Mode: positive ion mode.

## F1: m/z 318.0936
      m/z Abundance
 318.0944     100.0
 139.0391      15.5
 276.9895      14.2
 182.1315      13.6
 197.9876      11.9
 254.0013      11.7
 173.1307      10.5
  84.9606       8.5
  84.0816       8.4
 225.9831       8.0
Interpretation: Low-mass fragments fit 84.0816 C5H10N+. Commonly read as 84.0816 (lysine or pipecolate immonium), though other structures fit. tR 0.8 min.

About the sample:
Organism: Zea mays with Bacillus subtilis
Instrument: Q-Exactive
Preparation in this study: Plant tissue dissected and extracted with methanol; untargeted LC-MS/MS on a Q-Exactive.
Run details: material: corn plant tissue; extract: methanol; treatment: Bacillus subtilis inoculation
Data set: Corn-Bacillus Interaction V
Keywords: Metabolomics, LC-MS/MS, Corn, Plant Microbe interaction
